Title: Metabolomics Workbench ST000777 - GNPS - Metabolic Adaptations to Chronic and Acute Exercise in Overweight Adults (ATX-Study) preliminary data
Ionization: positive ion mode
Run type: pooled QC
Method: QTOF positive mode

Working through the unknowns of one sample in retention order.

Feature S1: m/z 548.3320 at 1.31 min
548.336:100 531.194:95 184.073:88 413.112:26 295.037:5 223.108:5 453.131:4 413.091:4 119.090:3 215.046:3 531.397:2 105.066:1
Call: Tentative composition C27H51NO8P+.

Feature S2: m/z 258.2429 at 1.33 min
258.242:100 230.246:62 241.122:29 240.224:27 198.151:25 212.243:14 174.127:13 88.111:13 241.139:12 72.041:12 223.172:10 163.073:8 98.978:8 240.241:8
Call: The ion is C15H32NO2+. This scan alone may not settle the call.

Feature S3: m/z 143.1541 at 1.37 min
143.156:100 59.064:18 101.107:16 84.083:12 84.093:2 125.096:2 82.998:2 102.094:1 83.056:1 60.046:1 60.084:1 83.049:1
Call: Losses from the precursor: C3H6 to 101.107. Fragments with one fitting formula: 101.107 C5H13N2+.

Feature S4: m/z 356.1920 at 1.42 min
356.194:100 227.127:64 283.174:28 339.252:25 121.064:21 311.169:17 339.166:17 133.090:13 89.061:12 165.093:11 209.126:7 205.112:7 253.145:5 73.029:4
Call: Losses from the precursor: NH3 to 339.166. Fragments with one fitting formula: 73.029 C3H5O2+.

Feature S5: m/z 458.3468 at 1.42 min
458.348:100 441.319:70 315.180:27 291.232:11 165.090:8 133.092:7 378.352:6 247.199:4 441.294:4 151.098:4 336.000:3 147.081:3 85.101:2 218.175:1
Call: Ranked ion formulas (unconfirmed): C25H48NO6+ (47% of fragment height). The first would be C25H44O6 as [M+NH4]+. Under C25H48NO6+: main product ions: 441.319 C25H45O6+, 315.180 C16H27O6+.

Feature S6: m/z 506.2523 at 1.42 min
489.226:100[C30H33O6+ loss of NH3] 365.273:37 369.169:18[C22H25O5+ loss of C8H11NO] 249.116:9 249.105:6 293.117:5[C19H17O3+] 265.106:5 105.071:5[C8H9+] 105.077:4 121.063:3 119.049:3 119.059:2
Call: Tentative composition C30H36NO6+.

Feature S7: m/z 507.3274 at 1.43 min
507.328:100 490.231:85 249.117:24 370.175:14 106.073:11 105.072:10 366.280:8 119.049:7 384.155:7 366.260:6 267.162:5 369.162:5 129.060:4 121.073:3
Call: Tentative composition C27H48NaO7+. This ion alone may not settle the call.

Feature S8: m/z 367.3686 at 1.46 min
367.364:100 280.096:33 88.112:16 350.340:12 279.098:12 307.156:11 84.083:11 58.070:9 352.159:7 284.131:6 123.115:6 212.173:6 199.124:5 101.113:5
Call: Fragments with one fitting formula: 88.112 C5H14N+.

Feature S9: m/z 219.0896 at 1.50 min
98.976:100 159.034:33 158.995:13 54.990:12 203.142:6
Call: Likely metal adduct ion.

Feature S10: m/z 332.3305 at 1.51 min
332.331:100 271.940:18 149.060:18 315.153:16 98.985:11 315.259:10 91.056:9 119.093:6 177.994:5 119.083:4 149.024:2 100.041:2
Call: Tentative composition C23H42N+. This scan alone may not settle the call.

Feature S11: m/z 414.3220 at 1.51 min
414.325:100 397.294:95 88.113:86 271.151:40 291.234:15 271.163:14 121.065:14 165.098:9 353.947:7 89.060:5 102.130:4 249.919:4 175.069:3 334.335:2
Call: Fragments with one fitting formula: 121.065 C8H9O+, 88.113 C5H14N+.

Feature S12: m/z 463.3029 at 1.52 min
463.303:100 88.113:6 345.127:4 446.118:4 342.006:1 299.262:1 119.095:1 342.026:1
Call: Tentative composition C25H44NaO6+. This ion alone may not settle the call.

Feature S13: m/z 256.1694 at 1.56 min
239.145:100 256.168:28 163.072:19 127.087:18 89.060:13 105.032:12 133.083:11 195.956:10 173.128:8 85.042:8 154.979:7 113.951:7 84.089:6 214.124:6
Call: Losses from the precursor: NH3 to 239.145.

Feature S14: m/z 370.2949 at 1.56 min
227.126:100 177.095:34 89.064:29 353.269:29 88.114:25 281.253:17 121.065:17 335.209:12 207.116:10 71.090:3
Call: Tentative composition C21H40NO4+. This scan alone may not settle the call.

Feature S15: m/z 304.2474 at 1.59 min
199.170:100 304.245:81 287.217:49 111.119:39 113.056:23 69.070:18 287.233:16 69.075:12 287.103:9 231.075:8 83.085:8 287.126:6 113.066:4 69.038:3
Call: Fragments with one fitting formula: 83.085 C6H11+, 69.070 C5H9+.
